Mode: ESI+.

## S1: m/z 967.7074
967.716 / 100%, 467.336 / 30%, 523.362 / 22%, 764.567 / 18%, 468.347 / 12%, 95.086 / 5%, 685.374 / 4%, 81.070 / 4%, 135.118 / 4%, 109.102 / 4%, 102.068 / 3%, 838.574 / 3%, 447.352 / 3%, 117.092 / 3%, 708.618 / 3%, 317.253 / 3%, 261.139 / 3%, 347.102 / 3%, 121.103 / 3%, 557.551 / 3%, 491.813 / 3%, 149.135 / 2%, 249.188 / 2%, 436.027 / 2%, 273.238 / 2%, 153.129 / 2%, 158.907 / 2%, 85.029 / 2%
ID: Fragments with one fitting formula: 117.092 C6H13O2+, 95.086 C7H11+, 85.029 C4H5O2+, 81.070 C6H9+. tR 6.8 min.

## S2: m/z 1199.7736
219.175 / 100% [C15H23O+], 1199.756 / 33%, 220.179 / 7%, 689.087 / 7%, 905.337 / 6%, 591.128 / 5%, 824.318 / 5%, 313.694 / 5%, 272.030 / 5%, 275.771 / 5%, 591.781 / 5%, 150.842 / 5%, 170.873 / 5%
ID: [M+Na]+ of C73H108O12, probably Antioxidant 1010, CC(C)(C)c1cc(CCC(=O)OCC(COC(=O)CCc2cc(C(C)(C)C)c(O)c(C(C)(C)C)c2)(COC(=O)CCc2cc(C(C)(C)C)c(O)c(C(C)(C)C)c2)COC(=O)CCc2cc(C(C)(C)C)c(O)c(C(C)(C)C)c2)cc(C(C)(C)C)c1O. A better scan would help confirm this. tR 6.9 min.
Candidates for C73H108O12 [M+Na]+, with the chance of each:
- Antioxidant 1010, CC(C)(C)c1cc(CCC(=O)OCC(COC(=O)CCc2cc(C(C)(C)C)c(O)c(C(C)(C)C)c2)(COC(=O)CCc2cc(C(C)(C)C)c(O)c(C(C)(C)C)c2)COC(=O)CCc2cc(C(C)(C)C)c(O)c(C(C)(C)C)c2)cc(C(C)(C)C)c1O 0.89
- not listed 0.11

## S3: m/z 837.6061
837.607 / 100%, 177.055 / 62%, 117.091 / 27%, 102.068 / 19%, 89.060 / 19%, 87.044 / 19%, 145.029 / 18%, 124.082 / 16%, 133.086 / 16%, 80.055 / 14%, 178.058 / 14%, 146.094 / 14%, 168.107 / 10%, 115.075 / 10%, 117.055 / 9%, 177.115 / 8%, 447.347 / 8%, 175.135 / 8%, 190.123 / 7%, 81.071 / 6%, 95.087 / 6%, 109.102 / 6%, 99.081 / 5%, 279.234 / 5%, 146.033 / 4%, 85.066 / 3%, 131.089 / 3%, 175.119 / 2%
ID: Fragments with one fitting formula: 117.091 C6H13O2+, 117.055 C5H9O3+, 89.060 C4H9O2+, 87.044 C4H7O2+, 81.071 C6H9+. Commonly read as 89.060 (polyethylene glycol unit), though other structures fit. tR 6.3 min.

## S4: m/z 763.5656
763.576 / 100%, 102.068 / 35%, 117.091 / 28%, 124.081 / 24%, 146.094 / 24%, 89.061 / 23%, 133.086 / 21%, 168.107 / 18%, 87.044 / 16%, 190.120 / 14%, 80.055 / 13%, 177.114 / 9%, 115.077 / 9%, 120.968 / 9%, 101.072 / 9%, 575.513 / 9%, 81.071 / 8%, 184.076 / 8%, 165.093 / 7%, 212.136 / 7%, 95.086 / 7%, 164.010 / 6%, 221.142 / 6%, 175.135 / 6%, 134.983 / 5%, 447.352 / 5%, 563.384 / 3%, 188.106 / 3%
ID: Fragments with one fitting formula: 133.086 C6H13O3+, 87.044 C4H7O2+, 81.071 C6H9+. Commonly read as 133.086 (polyethylene glycol unit), though other structures fit. tR 6.5 min.

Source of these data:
Organism or sample type: Zea mays
Mass spectrometer: Q-Exactive
Preparation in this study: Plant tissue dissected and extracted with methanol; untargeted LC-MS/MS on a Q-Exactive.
Sample: treatment: untreated control; material: corn plant tissue; extract: methanol
Project: Corn-Bacillus Interaction V
MassIVE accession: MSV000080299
